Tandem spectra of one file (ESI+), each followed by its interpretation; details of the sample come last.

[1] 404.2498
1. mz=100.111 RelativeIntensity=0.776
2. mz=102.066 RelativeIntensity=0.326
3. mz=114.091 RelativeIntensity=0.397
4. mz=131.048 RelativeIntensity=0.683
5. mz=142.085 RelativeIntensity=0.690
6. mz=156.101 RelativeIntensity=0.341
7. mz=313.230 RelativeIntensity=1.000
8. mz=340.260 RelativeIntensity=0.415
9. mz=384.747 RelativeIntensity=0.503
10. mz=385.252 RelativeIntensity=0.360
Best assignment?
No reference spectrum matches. No confident formula. Small ions: 100.111 C6H14N+. RT 6.2 min.

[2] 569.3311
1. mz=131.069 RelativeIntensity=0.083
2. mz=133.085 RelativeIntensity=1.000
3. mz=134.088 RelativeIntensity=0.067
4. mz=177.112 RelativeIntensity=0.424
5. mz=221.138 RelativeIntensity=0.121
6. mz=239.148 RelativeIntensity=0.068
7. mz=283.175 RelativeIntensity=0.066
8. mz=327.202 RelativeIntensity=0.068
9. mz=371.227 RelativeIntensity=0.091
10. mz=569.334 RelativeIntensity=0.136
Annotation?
Ion formula probably C31H45N4O6+. Another ion of the same compound would help confirm this. RT 6.3 min.
Fragment ions: 569.334 precursor; 283.175 C13H23N4O3+; 131.069 C6H11O3+

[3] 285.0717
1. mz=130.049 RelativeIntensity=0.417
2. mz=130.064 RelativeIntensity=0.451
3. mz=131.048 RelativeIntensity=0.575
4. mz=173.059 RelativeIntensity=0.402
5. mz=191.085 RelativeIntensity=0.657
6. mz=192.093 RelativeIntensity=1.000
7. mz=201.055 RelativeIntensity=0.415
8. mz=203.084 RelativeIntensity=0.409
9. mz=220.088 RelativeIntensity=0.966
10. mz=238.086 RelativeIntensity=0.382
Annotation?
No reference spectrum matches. No confident formula. RT 6.3 min.

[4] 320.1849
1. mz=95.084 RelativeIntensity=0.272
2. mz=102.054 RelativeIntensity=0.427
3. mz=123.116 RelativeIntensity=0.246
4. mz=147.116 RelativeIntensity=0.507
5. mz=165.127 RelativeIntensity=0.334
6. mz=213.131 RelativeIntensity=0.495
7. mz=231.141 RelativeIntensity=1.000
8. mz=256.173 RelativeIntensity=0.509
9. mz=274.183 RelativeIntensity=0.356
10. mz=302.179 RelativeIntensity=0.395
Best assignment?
Ion C15H30NO4S+, likely [M+H]+ of C15H29NO4S; structure open. RT 6.4 min.
Fragment ions: 302.179 C15H28NO3S+ (loss of H2O); 274.183 C14H28NO2S+ (loss of CH2O2); 256.173 C14H26NOS+ (loss of CH2O2 + H2O); 231.141 C12H23O2S+ (loss of C3H7NO2); 213.131 C12H21OS+ (loss of C3H9NO3); 165.127 C11H17O+ (loss of C4H13NO3S); 147.116 C11H15+ (loss of C4H15NO4S); 123.116 C9H15+ (loss of C6H15NO4S); 102.054 C4H8NO2+; 95.084 C7H11+
Ranked candidates for C15H29NO4S [M+H]+: NC(CCSCCCCCCCCCCC(=O)O)C(=O)O (in silico), p=0.11; NC(CSCCCCCCCCCCCC(=O)O)C(=O)O (in silico), p=0.04; something else, p=0.85

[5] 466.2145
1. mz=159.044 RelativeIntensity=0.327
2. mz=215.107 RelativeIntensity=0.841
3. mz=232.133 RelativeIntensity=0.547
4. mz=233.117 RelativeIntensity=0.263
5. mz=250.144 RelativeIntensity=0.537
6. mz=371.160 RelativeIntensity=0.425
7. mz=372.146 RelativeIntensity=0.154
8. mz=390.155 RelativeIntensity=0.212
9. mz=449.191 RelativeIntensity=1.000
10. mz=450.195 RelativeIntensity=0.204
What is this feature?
[M+NH4]+ of C22H28N2O8; a weak lead is CC(=O)NC1CC(=O)OC1C(O)C(=O)NC(CC(C)C)C1Cc2cccc(O)c2C(=O)O1 or something close to it. RT 6.4 min.
Fragment ions: 449.191 C22H29N2O8+ (loss of NH3); 390.155 C20H24NO7+ (loss of C2H8N2O); 372.146 C20H22NO6+ (loss of C2H10N2O2); 371.160 C20H23N2O5+ (loss of C2H9NO3); 250.144 C14H20NO3+; 233.117 C14H17O3+; 232.133 C14H18NO2+; 215.107 C14H15O2+; 159.044 C10H7O2+
Ranked candidates: CC(=O)NC1CC(=O)OC1C(O)C(=O)NC(CC(C)C)C1Cc2cccc(O)c2C(=O)O1 as [M+NH4]+, p=0.38; CC(=O)NC(CC(N)=O)C(O)C(O)C(=O)NC(CC(C)C)C1Cc2cccc(O)c2C(=O)O1 as [M+H]+, p=0.14; something else, p=0.48

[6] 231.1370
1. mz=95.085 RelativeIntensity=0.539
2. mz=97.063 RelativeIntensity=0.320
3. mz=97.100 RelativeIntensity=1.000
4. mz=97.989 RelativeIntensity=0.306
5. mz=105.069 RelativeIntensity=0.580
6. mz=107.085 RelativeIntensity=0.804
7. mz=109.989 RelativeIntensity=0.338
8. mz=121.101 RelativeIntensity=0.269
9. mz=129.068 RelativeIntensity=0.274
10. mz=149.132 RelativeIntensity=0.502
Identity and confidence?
Ion formula probably C15H19O2+. RT 6.5 min.
Fragment ions: 149.132 C11H17+ (loss of C4H2O2); 129.068 C10H9+ (loss of C5H10O2); 121.101 C9H13+ (loss of C6H6O2); 107.085 C8H11+ (loss of C7H8O2); 105.069 C8H9+ (loss of C7H10O2); 97.100 C7H13+ (loss of C8H6O2); 97.063 C6H9O+ (loss of C9H10O); 95.085 C7H11+ (loss of C8H8O2)
Ranked candidates: Eremanthin, C=C1C(=O)OC2C1CC=C(C)C1CCC(=C)C12 as [M+H]+, p=0.07; Atractylenolide III, C=C1CCCC2(C)CC3(O)OC(=O)C(C)=C3CC12 as [M+H-H2O]+, p=0.05; something else, p=0.88

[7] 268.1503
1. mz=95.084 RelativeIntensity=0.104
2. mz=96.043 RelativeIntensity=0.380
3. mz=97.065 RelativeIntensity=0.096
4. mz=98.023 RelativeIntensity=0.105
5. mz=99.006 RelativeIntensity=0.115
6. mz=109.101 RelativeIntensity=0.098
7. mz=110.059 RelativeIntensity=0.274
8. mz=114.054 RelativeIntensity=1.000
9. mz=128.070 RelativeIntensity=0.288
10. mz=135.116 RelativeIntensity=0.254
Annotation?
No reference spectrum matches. Ranked ion formulas (unconfirmed): C14H22NO4+ (79% of fragment height). Small ions: 109.101 C8H13+. RT 6.5 min.

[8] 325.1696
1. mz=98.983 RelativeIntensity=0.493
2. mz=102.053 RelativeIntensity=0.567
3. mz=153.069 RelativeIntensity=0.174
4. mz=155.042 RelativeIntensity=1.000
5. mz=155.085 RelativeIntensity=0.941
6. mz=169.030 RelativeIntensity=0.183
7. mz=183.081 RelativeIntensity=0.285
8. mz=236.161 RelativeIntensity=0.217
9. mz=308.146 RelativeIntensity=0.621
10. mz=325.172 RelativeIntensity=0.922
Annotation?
Ion C14H26N2NaO5+, likely [M+Na]+ of C14H26N2O5; structure open. RT 6.5 min.
Fragment ions: 325.172 precursor; 308.146 C14H23NNaO5+ (loss of NH3); 183.081 C13H11O+ (loss of CH15N2NaO4); 155.085 C12H11+ (loss of C2H15N2NaO5); 155.042 C4H8N2NaO3+ (loss of C10H18O2); 153.069 C12H9+ (loss of C2H17N2NaO5); 102.053 C4H8NO2+
Ranked candidates for C14H26N2O5 [M+Na]+: 3-hydroxydecanoyl asparagine, CCCCCCCC(O)CC(=O)NC(CC(N)=O)C(=O)O (in silico), p=0.15; something else, p=0.85

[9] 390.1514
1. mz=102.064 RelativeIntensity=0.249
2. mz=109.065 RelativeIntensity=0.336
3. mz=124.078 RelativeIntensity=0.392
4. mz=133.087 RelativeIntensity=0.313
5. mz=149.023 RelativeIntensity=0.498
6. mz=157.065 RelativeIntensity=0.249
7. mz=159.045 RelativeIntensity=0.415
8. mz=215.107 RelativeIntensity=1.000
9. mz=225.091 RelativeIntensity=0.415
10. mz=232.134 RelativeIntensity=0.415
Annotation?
Ion formula probably C20H24NO7+. RT 6.6 min.
Fragment ions: 232.134 C14H18NO2+ (loss of C6H6O5); 225.091 C15H13O2+ (loss of C5H11NO5); 215.107 C14H15O2+ (loss of C6H9NO5); 159.045 C10H7O2+; 157.065 C11H9O+; 149.023 C8H5O3+; 133.087 C6H13O3+; 109.065 C7H9O+
Ranked candidates for C20H23NO7 [M+H]+: AI-77-F, CC(C)CC(NC(=O)C(O)C1C=CC(=O)O1)C1Cc2cccc(O)c2C(=O)O1, p=0.19; something else, p=0.81

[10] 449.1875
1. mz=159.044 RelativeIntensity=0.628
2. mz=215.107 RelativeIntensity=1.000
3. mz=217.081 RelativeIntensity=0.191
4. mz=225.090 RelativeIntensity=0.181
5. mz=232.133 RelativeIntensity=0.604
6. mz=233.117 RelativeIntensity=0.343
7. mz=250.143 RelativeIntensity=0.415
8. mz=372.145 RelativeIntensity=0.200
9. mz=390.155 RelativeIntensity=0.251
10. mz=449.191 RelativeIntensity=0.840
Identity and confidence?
[M+H]+ of C22H28N2O8; a weak lead is CC(=O)NC1CC(=O)OC1C(O)C(=O)NC(CC(C)C)C1Cc2cccc(O)c2C(=O)O1 or something close to it. RT 6.9 min.
Fragment ions: 449.191 precursor; 390.155 C20H24NO7+ (loss of C2H5NO); 372.145 C20H22NO6+ (loss of C2H7NO2); 250.143 C14H20NO3+ (loss of C8H9NO5); 233.117 C14H17O3+; 232.133 C14H18NO2+; 225.090 C15H13O2+; 217.081 C8H13N2O5+; 215.107 C14H15O2+; 159.044 C10H7O2+
Ranked candidates for C22H28N2O8 [M+H]+: CC(=O)NC1CC(=O)OC1C(O)C(=O)NC(CC(C)C)C1Cc2cccc(O)c2C(=O)O1, p=0.42; something else, p=0.58

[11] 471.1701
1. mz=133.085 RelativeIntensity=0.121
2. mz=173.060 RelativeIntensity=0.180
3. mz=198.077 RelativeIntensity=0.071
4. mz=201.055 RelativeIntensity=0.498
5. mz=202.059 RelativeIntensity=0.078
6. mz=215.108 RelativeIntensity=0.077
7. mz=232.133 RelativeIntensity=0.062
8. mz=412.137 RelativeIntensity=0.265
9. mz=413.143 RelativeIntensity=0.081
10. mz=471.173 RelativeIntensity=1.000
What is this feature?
[M+Na]+ of C22H28N2O8; best candidate, uncertain: CC(=O)NC1CC(=O)OC1C(O)C(=O)NC(CC(C)C)C1Cc2cccc(O)c2C(=O)O1. This scan alone may not settle the call. RT 6.9 min.
Fragment ions: 471.173 precursor; 232.133 C14H18NO2+; 215.108 C14H15O2+; 201.055 C12H9O3+; 198.077 C9H12NO4+; 173.060 C11H9O2+; 133.085 C6H13O3+
Ranked candidates for C22H28N2O8 [M+Na]+: CC(=O)NC1CC(=O)OC1C(O)C(=O)NC(CC(C)C)C1Cc2cccc(O)c2C(=O)O1, p=0.58; something else, p=0.42

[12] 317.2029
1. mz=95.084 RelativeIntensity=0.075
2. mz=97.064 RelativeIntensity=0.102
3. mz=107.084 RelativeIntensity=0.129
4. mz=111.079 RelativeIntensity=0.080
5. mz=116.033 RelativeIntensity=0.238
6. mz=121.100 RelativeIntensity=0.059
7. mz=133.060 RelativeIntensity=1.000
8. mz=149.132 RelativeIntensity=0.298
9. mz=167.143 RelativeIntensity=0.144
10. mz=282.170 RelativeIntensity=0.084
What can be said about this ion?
Ion formula probably C15H29N2O5+. Another ion of the same compound would help confirm this. RT 7.1 min.
Fragment ions: 282.170 C15H24NO4+ (loss of H2O + NH3); 167.143 C11H19O+ (loss of C4H10N2O4); 149.132 C11H17+ (loss of C4H12N2O5); 133.060 C4H9N2O3+ (loss of C11H20O2); 121.100 C9H13+ (loss of C6H16N2O5); 116.033 C4H6NO3+; 111.079 C7H11O+; 107.084 C8H11+; 97.064 C6H9O+; 95.084 C7H11+

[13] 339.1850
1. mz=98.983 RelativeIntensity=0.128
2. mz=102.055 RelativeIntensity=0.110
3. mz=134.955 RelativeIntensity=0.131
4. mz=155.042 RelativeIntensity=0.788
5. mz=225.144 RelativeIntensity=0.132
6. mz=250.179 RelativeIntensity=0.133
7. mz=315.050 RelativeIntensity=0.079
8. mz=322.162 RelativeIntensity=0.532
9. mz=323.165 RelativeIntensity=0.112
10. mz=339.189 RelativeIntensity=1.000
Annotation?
Ion C15H28N2NaO5+, likely [M+Na]+ of C15H28N2O5; structure open. RT 7.1 min.
Fragment ions: 339.189 precursor; 322.162 C15H25NNaO5+ (loss of NH3); 102.055 C4H8NO2+
Ranked candidates for C15H28N2O5 [M+Na]+: 3-hydroxyundecanoyl asparagine, CCCCCCCCC(O)CC(=O)NC(CC(N)=O)C(=O)O (in silico), p=0.11; 4-amino-2-(decoxycarbonylamino)-4-oxobutanoic acid, CCCCCCCCCCOC(=O)NC(CC(N)=O)C(=O)O, p=0.07; something else, p=0.82

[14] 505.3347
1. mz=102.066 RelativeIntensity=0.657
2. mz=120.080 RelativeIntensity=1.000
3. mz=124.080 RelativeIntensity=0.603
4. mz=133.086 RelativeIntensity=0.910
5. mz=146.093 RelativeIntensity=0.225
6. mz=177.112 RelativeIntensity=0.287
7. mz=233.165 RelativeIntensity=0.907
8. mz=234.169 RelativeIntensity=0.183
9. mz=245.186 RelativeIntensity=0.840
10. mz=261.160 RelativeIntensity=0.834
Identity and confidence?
[M+H]+ of C27H44N4O5; a weak lead is CC(C)CC(N)C(=O)NC(CC(C)C)C(=O)NC(Cc1ccccc1)C(=O)NC(CC(C)C)C(=O)O or something close to it. RT 7.2 min.
Fragment ions: 233.165 C14H21N2O+; 120.080 C8H10N+; 102.066 C3H8N3O+

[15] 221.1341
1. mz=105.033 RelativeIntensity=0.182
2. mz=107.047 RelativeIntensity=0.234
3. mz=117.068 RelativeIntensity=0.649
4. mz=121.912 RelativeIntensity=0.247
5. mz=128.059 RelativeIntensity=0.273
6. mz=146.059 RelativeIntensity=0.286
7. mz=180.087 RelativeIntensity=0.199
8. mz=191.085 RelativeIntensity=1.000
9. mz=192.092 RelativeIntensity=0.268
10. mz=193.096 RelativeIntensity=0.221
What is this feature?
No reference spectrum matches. No confident formula. RT 7.3 min.

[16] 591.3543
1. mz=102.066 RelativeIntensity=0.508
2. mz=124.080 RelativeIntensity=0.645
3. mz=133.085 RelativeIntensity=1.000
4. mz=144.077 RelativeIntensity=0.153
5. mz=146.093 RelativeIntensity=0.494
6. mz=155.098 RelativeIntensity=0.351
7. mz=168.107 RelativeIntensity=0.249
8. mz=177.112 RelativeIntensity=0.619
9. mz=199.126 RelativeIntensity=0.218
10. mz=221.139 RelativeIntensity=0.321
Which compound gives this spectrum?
[M+H]+ of C26H54O14; best candidate, uncertain: HO-PEG13-OH, OCCOCCOCCOCCOCCOCCOCCOCCOCCOCCOCCOCCOCCO. Class: Organooxygen compounds. RT 7.6 min.
Fragment ions: 221.139 C10H21O5+; 177.112 C8H17O4+; 133.085 C6H13O3+
Ranked candidates for C26H54O14 [M+H]+: HO-PEG13-OH, OCCOCCOCCOCCOCCOCCOCCOCCOCCOCCOCCOCCOCCO, p=0.59; something else, p=0.41

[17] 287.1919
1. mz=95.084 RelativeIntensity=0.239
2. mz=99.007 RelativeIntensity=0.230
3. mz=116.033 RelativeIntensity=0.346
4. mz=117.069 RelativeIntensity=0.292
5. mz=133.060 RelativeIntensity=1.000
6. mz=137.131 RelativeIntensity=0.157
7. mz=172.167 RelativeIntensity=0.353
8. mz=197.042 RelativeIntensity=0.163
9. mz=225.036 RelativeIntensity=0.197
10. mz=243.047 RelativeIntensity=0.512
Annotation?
Ion formula probably C14H27N2O4+. RT 7.6 min.
Fragment ions: 172.167 C10H22NO+ (loss of C4H5NO3); 137.131 C10H17+ (loss of C4H10N2O4); 133.060 C4H9N2O3+ (loss of C10H18O); 117.069 C9H9+ (loss of C5H18N2O4); 116.033 C4H6NO3+ (loss of C10H21NO); 99.007 C4H3O3+ (loss of C10H24N2O); 95.084 C7H11+ (loss of C7H16N2O4)
Ranked candidates for C14H26N2O4 [M+H]+: Asn-C10:0, CCCCCCCCCC(=O)NC(CC(N)=O)C(=O)O (in silico), p=0.11; something else, p=0.89

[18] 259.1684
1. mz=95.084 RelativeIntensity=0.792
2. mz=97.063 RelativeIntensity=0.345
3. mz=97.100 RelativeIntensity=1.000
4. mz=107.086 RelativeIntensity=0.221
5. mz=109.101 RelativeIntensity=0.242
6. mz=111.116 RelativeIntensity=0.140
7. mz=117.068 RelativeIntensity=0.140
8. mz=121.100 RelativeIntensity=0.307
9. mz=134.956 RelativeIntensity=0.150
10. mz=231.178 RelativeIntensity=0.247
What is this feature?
Ion formula probably C17H23O2+. This scan alone may not settle the call. RT 7.6 min.
Fragment ions: 121.100 C9H13+ (loss of C8H10O2); 117.068 C9H9+ (loss of C8H14O2); 111.116 C8H15+ (loss of C9H8O2); 109.101 C8H13+ (loss of C9H10O2); 107.086 C8H11+ (loss of C9H12O2); 97.100 C7H13+ (loss of C10H10O2); 97.063 C6H9O+ (loss of C11H14O); 95.084 C7H11+ (loss of C10H12O2)
Ranked candidates for C17H22O2 [M+H]+: 3,7-dimethylocta-1,6-dien-3-yl benzoate, C=CC(C)(CCC=C(C)C)OC(=O)c1ccccc1, p=0.21; something else, p=0.79

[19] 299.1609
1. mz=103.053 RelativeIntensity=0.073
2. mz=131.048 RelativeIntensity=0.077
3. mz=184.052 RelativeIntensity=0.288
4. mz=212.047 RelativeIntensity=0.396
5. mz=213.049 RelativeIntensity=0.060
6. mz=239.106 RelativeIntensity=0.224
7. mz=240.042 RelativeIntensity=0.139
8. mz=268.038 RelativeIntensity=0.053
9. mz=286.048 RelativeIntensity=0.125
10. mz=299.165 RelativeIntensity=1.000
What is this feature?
Reads as calcium adduct ion (CaC13H27N2O3+). RT 7.6 min.

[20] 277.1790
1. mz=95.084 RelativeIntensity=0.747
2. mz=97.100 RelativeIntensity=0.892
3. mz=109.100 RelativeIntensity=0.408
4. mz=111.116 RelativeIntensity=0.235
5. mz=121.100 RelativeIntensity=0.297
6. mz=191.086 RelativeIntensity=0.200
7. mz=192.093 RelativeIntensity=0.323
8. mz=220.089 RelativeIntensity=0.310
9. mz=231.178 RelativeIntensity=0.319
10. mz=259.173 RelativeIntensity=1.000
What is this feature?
Ion C14H29O3S+, likely [M+H]+ of C14H28O3S; structure open. This scan alone may not settle the call. RT 7.6 min.
Fragment ions: 259.173 C14H27O2S+ (loss of H2O); 231.178 C13H27OS+ (loss of CH2O2); 121.100 C9H13+ (loss of C5H16O3S); 111.116 C8H15+ (loss of C6H14O3S); 109.100 C8H13+ (loss of C6H16O3S); 97.100 C7H13+ (loss of C7H16O3S); 95.084 C7H11+ (loss of C7H18O3S)

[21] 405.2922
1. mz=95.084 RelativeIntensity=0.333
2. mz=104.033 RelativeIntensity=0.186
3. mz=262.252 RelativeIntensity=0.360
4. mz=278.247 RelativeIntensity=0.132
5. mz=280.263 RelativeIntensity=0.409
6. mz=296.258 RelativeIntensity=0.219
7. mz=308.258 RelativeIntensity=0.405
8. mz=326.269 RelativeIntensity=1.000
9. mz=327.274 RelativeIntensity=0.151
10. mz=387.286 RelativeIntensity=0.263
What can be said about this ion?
Ion C20H41N2O6+, likely [M+H]+ of C20H40N2O6; structure open. RT 7.6 min.
Fragment ions: 387.286 C20H39N2O5+ (loss of H2O); 326.269 C19H36NO3+ (loss of CH5NO3); 308.258 C19H34NO2+ (loss of CH7NO4); 296.258 C18H34NO2+ (loss of C2H7NO4); 280.263 C18H34NO+ (loss of C2H7NO5); 278.247 C18H32NO+ (loss of C2H9NO5); 262.252 C18H32N+ (loss of C2H9NO6); 104.033 C3H6NO3+; 95.084 C7H11+

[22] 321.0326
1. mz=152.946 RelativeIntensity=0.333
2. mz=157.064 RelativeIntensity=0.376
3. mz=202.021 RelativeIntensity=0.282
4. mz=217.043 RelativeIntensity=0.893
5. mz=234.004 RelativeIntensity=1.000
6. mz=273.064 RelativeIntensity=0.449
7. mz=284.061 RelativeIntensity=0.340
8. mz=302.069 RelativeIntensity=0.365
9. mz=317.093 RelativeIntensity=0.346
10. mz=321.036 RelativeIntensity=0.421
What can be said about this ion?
Ion C14H13N2O3S2+, likely [M+H]+ of C14H12N2O3S2; structure open. This scan alone may not settle the call. RT 7.7 min.
Fragment ions: 321.036 precursor; 234.004 C11H8NOS2+ (loss of C3H5NO2); 157.064 C11H9O+ (loss of C3H4N2O2S2)

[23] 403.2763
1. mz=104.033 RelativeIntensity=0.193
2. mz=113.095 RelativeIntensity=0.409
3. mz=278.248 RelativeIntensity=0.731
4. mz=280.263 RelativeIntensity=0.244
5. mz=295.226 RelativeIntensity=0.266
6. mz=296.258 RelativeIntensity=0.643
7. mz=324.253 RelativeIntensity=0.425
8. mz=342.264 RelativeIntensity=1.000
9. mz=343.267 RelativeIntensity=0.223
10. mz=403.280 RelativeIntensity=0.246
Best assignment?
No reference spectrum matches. Ranked ion formulas (unconfirmed): C20H39N2O6+ (96% of fragment height). Small ions: 104.033 C3H6NO3+. RT 7.8 min.

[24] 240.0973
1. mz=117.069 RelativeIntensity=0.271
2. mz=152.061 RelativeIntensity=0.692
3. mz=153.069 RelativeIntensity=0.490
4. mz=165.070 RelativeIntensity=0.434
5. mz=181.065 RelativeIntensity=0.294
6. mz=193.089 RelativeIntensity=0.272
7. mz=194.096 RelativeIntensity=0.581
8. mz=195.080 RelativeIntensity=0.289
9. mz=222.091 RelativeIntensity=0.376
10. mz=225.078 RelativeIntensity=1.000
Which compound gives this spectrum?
Ion formula probably C15H14NO2+. RT 7.8 min.
Fragment ions: 222.091 C15H12NO+ (loss of H2O); 195.080 C14H11O+ (loss of CH3NO); 194.096 C14H12N+ (loss of CH2O2); 181.065 C13H9O+ (loss of C2H5NO); 165.070 C13H9+ (loss of C2H5NO2); 153.069 C12H9+ (loss of C3H5NO2); 117.069 C9H9+ (loss of C6H5NO2)

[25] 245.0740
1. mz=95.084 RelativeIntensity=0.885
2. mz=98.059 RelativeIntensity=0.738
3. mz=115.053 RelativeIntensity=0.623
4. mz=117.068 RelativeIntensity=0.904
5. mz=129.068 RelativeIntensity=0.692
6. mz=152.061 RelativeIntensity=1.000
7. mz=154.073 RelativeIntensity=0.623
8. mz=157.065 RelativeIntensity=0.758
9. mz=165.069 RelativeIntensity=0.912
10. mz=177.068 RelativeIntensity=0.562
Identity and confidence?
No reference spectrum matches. Ranked ion formulas (unconfirmed): C13H13N2OS+ (78% of fragment height). RT 8.0 min.

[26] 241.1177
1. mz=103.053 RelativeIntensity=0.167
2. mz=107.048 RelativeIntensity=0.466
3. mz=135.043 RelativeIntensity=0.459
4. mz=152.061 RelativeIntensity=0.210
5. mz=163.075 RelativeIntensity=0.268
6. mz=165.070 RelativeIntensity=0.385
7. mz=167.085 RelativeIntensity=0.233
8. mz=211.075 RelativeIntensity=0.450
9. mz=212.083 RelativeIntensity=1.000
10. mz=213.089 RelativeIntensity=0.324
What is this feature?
Ion formula probably C16H17O2+. May be an in-source fragment. RT 8.2 min.
Fragment ions: 213.089 C14H13O2+ (loss of C2H4); 211.075 C14H11O2+ (loss of C2H6); 167.085 C13H11+ (loss of C3H6O2); 165.070 C13H9+ (loss of C3H8O2); 163.075 C10H11O2+ (loss of C6H6); 135.043 C8H7O2+ (loss of C8H10); 107.048 C7H7O+ (loss of C9H10O); 103.053 C8H7+ (loss of C8H10O2)

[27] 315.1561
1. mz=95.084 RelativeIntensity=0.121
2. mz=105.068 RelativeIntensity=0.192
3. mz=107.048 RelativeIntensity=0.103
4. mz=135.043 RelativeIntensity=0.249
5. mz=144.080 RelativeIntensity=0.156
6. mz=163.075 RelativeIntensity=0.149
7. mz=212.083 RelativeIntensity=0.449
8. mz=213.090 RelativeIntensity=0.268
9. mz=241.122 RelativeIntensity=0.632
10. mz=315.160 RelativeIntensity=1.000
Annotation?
Ion formula probably C19H23O4+. RT 8.2 min.
Fragment ions: 315.160 precursor; 241.122 C16H17O2+ (loss of C3H6O2); 213.090 C14H13O2+ (loss of C5H10O2); 163.075 C10H11O2+ (loss of C9H12O2); 135.043 C8H7O2+ (loss of C11H16O2); 107.048 C7H7O+; 105.068 C8H9+; 95.084 C7H11+
Ranked candidates for C19H22O4 [M+H]+: methyl 3-(3-ethoxy-4-methoxyphenyl)-3-phenylpropanoate, CCOc1cc(C(CC(=O)OC)c2ccccc2)ccc1OC, p=0.08; CCOc1cc(C(c2ccccc2)C(C)C(=O)O)ccc1OC, p=0.05; something else, p=0.87

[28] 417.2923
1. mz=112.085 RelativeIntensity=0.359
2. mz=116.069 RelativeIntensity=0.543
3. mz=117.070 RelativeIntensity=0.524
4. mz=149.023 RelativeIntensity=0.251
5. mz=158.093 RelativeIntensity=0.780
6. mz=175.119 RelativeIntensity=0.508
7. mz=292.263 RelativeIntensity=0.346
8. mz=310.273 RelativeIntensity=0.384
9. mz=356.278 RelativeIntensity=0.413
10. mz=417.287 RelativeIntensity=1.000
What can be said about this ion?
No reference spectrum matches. No confident formula. Small ions: 116.069 C5H10NO2+. RT 8.2 min.

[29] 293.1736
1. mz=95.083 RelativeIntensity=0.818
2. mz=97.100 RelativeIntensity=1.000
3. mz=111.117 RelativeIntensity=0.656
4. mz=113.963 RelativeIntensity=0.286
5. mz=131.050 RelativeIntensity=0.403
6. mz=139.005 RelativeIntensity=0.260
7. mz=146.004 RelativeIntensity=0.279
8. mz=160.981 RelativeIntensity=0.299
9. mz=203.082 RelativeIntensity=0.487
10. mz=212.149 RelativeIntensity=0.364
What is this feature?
Ion formula probably C17H25O4+. Some main peaks are unassigned, so the spectrum may be mixed. RT 8.2 min.

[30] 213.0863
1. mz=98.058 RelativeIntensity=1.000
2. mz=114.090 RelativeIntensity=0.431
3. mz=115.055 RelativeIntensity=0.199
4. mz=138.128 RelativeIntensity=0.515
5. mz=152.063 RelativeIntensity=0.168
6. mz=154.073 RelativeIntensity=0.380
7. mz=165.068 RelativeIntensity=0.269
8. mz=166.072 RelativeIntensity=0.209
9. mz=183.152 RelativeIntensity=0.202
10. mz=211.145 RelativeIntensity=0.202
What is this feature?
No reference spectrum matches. No confident formula. RT 8.2 min.

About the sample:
Organism or sample type: Photorhabdus or Xenorhabdus
Mass spectrometer: impact
Preparation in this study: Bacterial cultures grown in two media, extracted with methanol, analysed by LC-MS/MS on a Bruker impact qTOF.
Sample: extract: methanol; material: bacterial culture extract; method: Bruker impact qTOF LC-MS/MS
Title: PhotoXeno Thai screen
Keywords: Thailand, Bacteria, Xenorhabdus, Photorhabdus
